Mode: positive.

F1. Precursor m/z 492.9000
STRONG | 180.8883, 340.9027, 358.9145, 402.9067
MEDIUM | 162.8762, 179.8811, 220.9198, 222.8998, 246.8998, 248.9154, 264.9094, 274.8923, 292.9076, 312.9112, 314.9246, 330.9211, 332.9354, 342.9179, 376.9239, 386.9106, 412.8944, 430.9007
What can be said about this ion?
Reads as inorganic or metal-containing ion. Confidence 0.65. It comes off at 1.2 min. Collision energy 32.

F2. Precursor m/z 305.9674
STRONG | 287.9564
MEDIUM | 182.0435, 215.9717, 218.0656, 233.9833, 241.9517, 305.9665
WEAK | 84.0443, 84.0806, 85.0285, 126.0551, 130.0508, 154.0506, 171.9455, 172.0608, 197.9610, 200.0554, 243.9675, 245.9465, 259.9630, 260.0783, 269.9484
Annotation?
Reads as inorganic or metal-containing ion. Confidence 0.65. It comes off at 1.3 min. Collision energy 32.

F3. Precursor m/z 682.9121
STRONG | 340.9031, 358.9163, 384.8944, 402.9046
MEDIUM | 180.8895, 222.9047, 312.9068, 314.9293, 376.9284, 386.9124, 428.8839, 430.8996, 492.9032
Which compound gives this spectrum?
Reads as inorganic or metal-containing ion. Confidence 0.65. It comes off at 1.3 min. Collision energy 32.

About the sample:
Sample origin: Homo sapiens
MS platform: Thermo Q Exactive HF-X Orbitrap
Birth outcome: Not-live birth
Clinical group: low semen quality
Material: seminal plasma
Run details: seminal quality: LSQ
Project: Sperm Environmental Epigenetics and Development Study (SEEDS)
